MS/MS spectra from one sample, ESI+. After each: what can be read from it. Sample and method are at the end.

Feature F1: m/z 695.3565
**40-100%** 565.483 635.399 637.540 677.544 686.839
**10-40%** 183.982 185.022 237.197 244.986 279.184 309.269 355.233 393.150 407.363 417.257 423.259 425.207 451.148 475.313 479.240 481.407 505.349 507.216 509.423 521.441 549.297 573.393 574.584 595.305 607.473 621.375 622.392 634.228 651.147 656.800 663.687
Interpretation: Ion formula probably C35H57N2O8P2+. Another ion of the same compound would help confirm this. It comes off at 8.1 min.

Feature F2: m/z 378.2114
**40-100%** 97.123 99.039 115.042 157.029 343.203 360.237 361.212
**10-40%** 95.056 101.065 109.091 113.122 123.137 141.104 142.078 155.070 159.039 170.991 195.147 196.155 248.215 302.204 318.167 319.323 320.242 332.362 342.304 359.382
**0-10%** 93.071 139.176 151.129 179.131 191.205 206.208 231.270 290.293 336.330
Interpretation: Ion formula probably C17H32NO8+. A better scan would help confirm this. It comes off at 8.2 min.

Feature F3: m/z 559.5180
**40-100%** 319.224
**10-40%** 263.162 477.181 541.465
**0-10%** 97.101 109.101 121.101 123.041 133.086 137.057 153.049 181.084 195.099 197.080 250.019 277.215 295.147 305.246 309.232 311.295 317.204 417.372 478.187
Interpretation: Ion formula probably C36H67N2O2+. Another ion of the same compound would help confirm this. It comes off at 8.4 min.

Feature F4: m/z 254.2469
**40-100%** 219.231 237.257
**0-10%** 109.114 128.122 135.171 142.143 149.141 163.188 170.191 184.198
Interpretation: The ion is C16H32NO+. A better scan would help confirm this. Much of the strong signal is not assigned to this ion. It comes off at 8.0 min.

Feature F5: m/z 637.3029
**40-100%** 525.181 [C25H35O8P2+] 581.243 [C29H43O8P2+]
**10-40%** 337.024 393.087 [C15H23O8P2+] 526.184 582.247 637.306 [C33H51O8P2+ precursor]
**0-10%** 394.090 469.118 [C21H27O8P2+]
Interpretation: Ion formula probably C33H51O8P2+. It comes off at 7.9 min.
Candidates for C33H50O8P2 [M+H]+, with the chance of each: CC(C)(C)c1ccc(OP2(=O)OCC3(CO2)COP(=O)(Oc2ccc(C(C)(C)C)cc2C(C)(C)C)OC3)c(C(C)(C)C)c1 47%; other 53%

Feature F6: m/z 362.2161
**40-100%** 97.064 [C6H9O+] 99.044 [C5H7O2+] 101.059 [C5H9O2+] 113.059 [C6H9O2+]
**10-40%** 109.064 [C7H9O+] 109.101 [C8H13+] 111.080 [C7H11O+] 115.075 [C6H11O2+] 119.085 [C9H11+] 120.088 123.080 [C8H11O+] 131.070 [C6H11O3+] 137.096 [C9H13O+] 139.075 [C8H11O2+] 141.090 [C8H13O2+] 157.086 [C8H13O3+] 243.159 [C13H23O4+] 303.217 [C16H31O5+]
**0-10%** 99.081 [C6H11O+] 118.955 125.059 [C7H9O2+] 132.138 224.849 344.265 358.170
Interpretation: Likely formula C17H28O7 ([M+NH4]+, ion C17H32NO7+). It comes off at 8.2 min.

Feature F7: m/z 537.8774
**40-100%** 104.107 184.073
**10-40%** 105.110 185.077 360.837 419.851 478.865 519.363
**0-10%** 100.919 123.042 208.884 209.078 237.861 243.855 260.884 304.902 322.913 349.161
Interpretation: Likely inorganic or metal-containing ion. A better scan would help confirm this. It comes off at 8.5 min.

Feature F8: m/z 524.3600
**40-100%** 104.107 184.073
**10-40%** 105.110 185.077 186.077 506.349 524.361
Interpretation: The ion is C26H53NO7P+. The selected precursor is its M+2 isotope peak. It comes off at 7.8 min.

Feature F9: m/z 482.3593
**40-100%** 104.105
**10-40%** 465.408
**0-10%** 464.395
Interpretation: The ion is C24H53NO6P+. A better scan would help confirm this. Much of the strong signal is not assigned to this ion. It comes off at 8.3 min.

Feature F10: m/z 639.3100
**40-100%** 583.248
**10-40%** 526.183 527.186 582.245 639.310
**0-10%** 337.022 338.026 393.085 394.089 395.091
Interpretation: Mass differences fit C4H8 to 583.248. Ranked ion formulas (unconfirmed): C31H47N2O12+ (score 0.17, explains 68%). It comes off at 8.1 min.

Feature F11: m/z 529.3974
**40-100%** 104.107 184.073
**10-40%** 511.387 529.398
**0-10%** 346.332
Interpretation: Mass differences fit H2O to 511.387. Ranked ion formulas (unconfirmed): C32H53N2O4+ (score 0.82, explains 89%); C25H58N2O7P+ (score 0.16, explains 96%). The first would be C32H52N2O4 as [M+H]+. Assuming C32H53N2O4+: assigned ions: 511.387 C32H51N2O3+, 104.107 C5H14NO+. It comes off at 7.9 min.

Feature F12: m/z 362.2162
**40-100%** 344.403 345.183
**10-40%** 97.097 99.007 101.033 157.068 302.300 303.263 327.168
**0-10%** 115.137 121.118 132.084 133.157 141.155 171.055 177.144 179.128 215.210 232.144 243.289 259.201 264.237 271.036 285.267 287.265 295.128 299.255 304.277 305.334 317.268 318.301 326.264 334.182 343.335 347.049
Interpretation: The ion is C17H32NO7+. A better scan would help confirm this. It comes off at 8.4 min.

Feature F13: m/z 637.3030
**40-100%** 581.241 [C29H43O8P2+]
**10-40%** 393.085 [C15H23O8P2+] 525.179 [C25H35O8P2+] 637.304 [C33H51O8P2+ precursor]
**0-10%** 337.023 [C11H15O8P2+] 469.117 [C21H27O8P2+]
Interpretation: Ion formula probably C33H51O8P2+. Another ion of the same compound would help confirm this. It comes off at 8.0 min.

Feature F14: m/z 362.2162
**40-100%** 97.064 [C6H9O+] 99.044 [C5H7O2+] 113.059 [C6H9O2+] 302.232 303.216 [C16H31O5+] 320.243
**10-40%** 95.085 [C7H11+] 101.059 [C5H9O2+] 111.080 [C7H11O+] 115.075 [C6H11O2+] 121.101 [C9H13+] 123.080 [C8H11O+] 131.070 [C6H11O3+] 141.091 [C8H13O2+] 157.085 [C8H13O3+] 321.228 344.261
**0-10%** 123.851 124.121 125.940 137.094 151.110 [C10H15O+] 152.903 179.016 224.247 241.789 266.334 299.147 330.979
Interpretation: The ion is C17H32NO7+. A better scan would help confirm this. It comes off at 8.4 min.

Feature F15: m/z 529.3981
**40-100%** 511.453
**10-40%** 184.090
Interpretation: Ion formula probably C32H53N2O4+. Much of the strong signal is not assigned to this ion. It comes off at 8.1 min.

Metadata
Organism: Homo sapiens
Mass spectrometer: LTQ Velos ETD
Material: blood plasma
Method: LC-MS/MS lipidomics, positive mode
Title: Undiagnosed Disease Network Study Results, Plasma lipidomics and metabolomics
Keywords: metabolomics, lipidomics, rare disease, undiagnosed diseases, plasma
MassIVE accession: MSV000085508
